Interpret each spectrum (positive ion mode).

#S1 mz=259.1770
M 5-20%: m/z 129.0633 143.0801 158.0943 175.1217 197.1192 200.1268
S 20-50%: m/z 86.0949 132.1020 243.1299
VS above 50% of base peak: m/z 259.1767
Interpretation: By mass alone: 143.0801 C6H11N2O2+. Elutes at 1.2 min.

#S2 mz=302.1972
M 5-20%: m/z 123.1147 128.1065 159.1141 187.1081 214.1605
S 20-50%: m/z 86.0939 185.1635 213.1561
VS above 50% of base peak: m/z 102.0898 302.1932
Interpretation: Ion formula probably C15H28NO5+. This scan alone may not settle the call. Elutes at 1.5 min.

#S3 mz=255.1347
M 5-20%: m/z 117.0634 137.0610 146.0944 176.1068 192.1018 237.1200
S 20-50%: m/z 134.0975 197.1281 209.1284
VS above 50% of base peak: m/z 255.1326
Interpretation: Ion formula probably C12H19N2O4+. This scan alone may not settle the call. Elutes at 1.6 min.

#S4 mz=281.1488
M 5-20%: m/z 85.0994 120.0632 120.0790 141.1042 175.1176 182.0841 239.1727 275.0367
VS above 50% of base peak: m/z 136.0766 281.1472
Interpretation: The ion is C14H21N2O4+. This scan alone may not settle the call. Elutes at 1.0 min.

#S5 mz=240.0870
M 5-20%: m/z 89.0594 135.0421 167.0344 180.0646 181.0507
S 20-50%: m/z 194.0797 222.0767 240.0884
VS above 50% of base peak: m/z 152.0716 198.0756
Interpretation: The ion is C11H14NO5+. This scan alone may not settle the call. Elutes at 1.0 min.

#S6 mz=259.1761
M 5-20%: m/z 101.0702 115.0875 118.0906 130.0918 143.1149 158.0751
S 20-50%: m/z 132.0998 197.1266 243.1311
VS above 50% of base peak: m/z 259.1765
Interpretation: Possibly a dimer of the ion at 130.0918. By mass alone: 101.0702 C4H9N2O+. Elutes at 1.1 min.

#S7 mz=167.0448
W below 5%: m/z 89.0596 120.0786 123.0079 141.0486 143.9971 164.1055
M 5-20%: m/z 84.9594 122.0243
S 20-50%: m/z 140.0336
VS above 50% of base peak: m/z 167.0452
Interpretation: C7H7N2O3+; most likely C7H6N2O3 as [M+H]+. No structure assigned. Elutes at 1.1 min.

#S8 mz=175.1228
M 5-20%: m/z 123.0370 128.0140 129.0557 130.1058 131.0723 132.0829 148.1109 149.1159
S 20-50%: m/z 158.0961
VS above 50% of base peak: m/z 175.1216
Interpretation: The ion is C11H15N2+. May be an in-source fragment. Elutes at 1.2 min.

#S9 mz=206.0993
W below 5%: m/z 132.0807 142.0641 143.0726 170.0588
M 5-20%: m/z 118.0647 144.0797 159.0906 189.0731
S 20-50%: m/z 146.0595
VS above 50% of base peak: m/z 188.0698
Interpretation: By mass alone: 144.0797 C10H10N+, 118.0647 C8H8N+. Elutes at 1.4 min.

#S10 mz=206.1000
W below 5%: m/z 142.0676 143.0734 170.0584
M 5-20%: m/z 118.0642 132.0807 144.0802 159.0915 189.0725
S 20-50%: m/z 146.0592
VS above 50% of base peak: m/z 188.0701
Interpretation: By mass alone: 144.0802 C10H10N+, 132.0807 C9H10N+, 118.0642 C8H8N+. Elutes at 1.4 min.

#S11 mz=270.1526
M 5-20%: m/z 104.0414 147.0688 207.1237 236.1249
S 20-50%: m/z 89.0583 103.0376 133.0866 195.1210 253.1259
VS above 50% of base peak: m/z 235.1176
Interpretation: Losses from the precursor: NH3 to 253.1259, C2H5NO2 to 195.1210. Elutes at 1.6 min.

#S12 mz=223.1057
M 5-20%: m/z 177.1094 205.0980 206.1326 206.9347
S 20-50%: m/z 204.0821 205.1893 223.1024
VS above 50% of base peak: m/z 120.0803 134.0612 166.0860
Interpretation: By mass alone: 166.0860 C9H12NO2+, 120.0803 C8H10N+. Often a marker: 120.0803 (phenylalanine immonium); isomers are possible. Elutes at 1.5 min.

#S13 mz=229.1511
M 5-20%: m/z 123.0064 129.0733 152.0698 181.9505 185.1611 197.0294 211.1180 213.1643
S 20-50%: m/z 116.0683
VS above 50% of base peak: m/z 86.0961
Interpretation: By mass alone: 86.0961 C5H12N+. Often a marker: 86.0961 (leucine or isoleucine immonium); isomers are possible. Elutes at 1.6 min.

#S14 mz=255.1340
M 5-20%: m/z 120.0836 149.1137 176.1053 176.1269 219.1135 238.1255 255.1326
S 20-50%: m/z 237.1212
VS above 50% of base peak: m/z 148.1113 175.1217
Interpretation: [M+H]+ of C12H18N2O4; best candidate, uncertain: pyrraline, NC(CCCCn1c(C=O)ccc1CO)C(=O)O. Likely class: Carboxylic acids and derivatives. Estimated probability 0.65. Elutes at 1.2 min.
Peak formulas, by exact mass: m/z 148.1113 C10H14N+ (C2H5NO4 lost); m/z 175.1217 C11H15N2+ (CH4O4 lost); m/z 176.1053 C11H14NO+ (CH5NO3 lost); m/z 237.1212 C12H17N2O3+ (H2O lost); m/z 255.1326 precursor
Ranked candidates for C12H18N2O4 [M+H]+: pyrraline, NC(CCCCn1c(C=O)ccc1CO)C(=O)O: 0.65; NCCCCC(C(=O)O)n1c(C=O)ccc1CO (in silico): 0.03; none of these: 0.32

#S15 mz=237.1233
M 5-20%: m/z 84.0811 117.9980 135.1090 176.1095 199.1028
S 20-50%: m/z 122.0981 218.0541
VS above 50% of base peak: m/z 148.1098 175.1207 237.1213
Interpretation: Ion formula probably C12H17N2O3+. Elutes at 1.2 min.

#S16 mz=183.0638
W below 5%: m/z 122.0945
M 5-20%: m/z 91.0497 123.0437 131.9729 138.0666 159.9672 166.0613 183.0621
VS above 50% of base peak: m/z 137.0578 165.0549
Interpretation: Losses from the precursor: CH2O2 to 137.0578. By mass alone: 123.0437 C7H7O2+. Elutes at 1.7 min.

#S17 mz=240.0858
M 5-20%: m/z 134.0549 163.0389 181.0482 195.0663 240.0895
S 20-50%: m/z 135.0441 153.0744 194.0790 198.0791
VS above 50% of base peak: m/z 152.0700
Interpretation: Likely CC(=O)NC(Cc1ccc(O)c(O)c1)C(=O)O or a close isomer (C11H13NO5, [M+H]+). Likely class: Carboxylic acids and derivatives. Estimated probability 0.75. Elutes at 1.0 min.
Peak formulas, by exact mass: m/z 135.0441 C8H7O2+ (C3H7NO3 lost); m/z 152.0700 C8H10NO2+ (C3H4O3 lost); m/z 163.0389 C9H7O3+ (C2H7NO2 lost); m/z 181.0482 C9H9O4+ (C2H5NO lost)
Ranked candidates for C11H13NO5 [M+H]+: CC(=O)NC(Cc1ccc(O)c(O)c1)C(=O)O: 0.43; none of these: 0.57

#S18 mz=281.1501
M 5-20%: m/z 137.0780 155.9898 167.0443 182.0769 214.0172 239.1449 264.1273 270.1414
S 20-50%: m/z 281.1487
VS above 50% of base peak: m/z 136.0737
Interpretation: The ion is C14H21N2O4+. This scan alone may not settle the call. Elutes at 1.1 min.

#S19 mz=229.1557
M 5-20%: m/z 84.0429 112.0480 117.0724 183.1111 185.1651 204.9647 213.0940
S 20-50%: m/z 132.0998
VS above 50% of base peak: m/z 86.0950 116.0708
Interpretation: Losses from the precursor: CO2 to 185.1651. Elutes at 1.5 min.

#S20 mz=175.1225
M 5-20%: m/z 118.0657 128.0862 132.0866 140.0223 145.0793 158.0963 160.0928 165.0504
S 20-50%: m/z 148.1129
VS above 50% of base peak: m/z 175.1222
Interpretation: The ion is C11H15N2+. This scan alone may not settle the call. Elutes at 1.2 min.

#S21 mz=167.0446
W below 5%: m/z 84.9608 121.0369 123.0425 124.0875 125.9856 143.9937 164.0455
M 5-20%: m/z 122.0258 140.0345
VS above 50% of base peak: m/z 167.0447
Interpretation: The ion is C7H7N2O3+. This scan alone may not settle the call. Elutes at 1.0 min.

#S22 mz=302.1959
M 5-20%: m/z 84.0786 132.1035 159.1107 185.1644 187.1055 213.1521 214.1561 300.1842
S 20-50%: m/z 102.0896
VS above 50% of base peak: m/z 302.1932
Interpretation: The ion is C15H28NO5+. This scan alone may not settle the call. Elutes at 1.4 min.

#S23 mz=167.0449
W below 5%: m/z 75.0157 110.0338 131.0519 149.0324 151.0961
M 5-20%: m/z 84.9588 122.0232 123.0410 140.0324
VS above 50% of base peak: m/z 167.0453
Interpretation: The ion is C7H7N2O3+. This scan alone may not settle the call. Elutes at 1.0 min.

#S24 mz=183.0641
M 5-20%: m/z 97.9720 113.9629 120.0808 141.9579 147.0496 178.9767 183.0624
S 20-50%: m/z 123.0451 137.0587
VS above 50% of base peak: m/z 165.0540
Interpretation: Ion formula probably C9H11O4+. This scan alone may not settle the call. Estimated probability 0.88. Elutes at 1.7 min.
Peak formulas, by exact mass: m/z 137.0587 C8H9O2+ (CH2O2 lost); m/z 165.0540 C9H9O3+ (H2O lost); m/z 183.0624 precursor
Ranked candidates for C9H10O4 [M+H]+: 3,5-Dihydroxyphenylpropionoic acid, O=C(O)CCc1cc(O)cc(O)c1: 0.32; Dihydrocaffeic acid, O=C(O)CCc1ccc(O)c(O)c1: 0.10; none of these: 0.58

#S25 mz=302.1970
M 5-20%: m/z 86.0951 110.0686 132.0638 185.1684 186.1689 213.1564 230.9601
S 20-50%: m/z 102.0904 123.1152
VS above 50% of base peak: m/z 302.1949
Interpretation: The ion is C15H28NO5+. This scan alone may not settle the call. Elutes at 1.5 min.

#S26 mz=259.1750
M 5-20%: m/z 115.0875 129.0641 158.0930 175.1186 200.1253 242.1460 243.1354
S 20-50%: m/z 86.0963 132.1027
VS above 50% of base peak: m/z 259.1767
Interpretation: By mass alone: 86.0963 C5H12N+. Often a marker: 86.0963 (leucine or isoleucine immonium); isomers are possible. Elutes at 1.1 min.

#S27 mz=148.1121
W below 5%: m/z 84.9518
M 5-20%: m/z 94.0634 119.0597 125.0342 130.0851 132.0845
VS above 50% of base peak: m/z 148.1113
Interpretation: Ion formula probably C10H14N+. This scan alone may not settle the call. Elutes at 1.2 min.

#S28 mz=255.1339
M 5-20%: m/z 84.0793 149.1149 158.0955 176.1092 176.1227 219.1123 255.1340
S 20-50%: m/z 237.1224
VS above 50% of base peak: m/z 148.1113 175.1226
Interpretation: [M+H]+ of C12H18N2O4; best candidate, uncertain: pyrraline, NC(CCCCn1c(C=O)ccc1CO)C(=O)O. Likely class: Carboxylic acids and derivatives. Estimated probability 0.68. Elutes at 1.2 min.
Peak formulas, by exact mass: m/z 148.1113 C10H14N+ (C2H5NO4 lost); m/z 158.0955 C11H12N+ (CH7NO4 lost); m/z 175.1226 C11H15N2+ (CH4O4 lost); m/z 219.1123 C12H15N2O2+ (2 H2O lost); m/z 237.1224 C12H17N2O3+ (H2O lost); m/z 255.1340 precursor
Ranked candidates for C12H18N2O4 [M+H]+: pyrraline, NC(CCCCn1c(C=O)ccc1CO)C(=O)O: 0.68; NC(CCCCc1cc(CO)[nH]c1C=O)C(=O)O: 0.04; none of these: 0.28

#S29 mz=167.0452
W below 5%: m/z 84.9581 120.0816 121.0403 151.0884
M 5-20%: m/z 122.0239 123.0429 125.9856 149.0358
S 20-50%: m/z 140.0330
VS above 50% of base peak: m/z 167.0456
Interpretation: C7H7N2O3+; most likely C7H6N2O3 as [M+H]+. No structure assigned. This scan alone may not settle the call. Estimated probability 0.83. Elutes at 1.1 min.
Peak formulas, by exact mass: m/z 122.0239 C6H4NO2+ (CH3NO lost); m/z 140.0330 C6H6NO3+ (HCN lost); m/z 167.0456 precursor

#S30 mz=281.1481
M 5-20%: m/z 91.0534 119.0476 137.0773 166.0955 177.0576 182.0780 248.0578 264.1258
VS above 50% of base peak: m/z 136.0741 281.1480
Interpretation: Ion formula probably C14H21N2O4+. Estimated probability 0.58. Elutes at 1.1 min.
Peak formulas, by exact mass: m/z 91.0534 C7H7+ (C7H14N2O4 lost); m/z 119.0476 C8H7O+ (C6H14N2O3 lost); m/z 136.0741 C8H10NO+ (C6H11NO3 lost); m/z 281.1480 precursor

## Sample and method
Organism: Homo sapiens
Acquired on: maXis impact HD
Preparation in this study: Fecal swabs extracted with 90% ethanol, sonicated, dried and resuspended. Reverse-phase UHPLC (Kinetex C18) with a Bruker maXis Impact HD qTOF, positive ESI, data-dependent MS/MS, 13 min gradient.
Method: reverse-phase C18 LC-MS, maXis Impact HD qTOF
Extract: 90% ethanol-water
Material: stool (fecal swab)
Data set: American Gut Phase 1 - Metabolomics
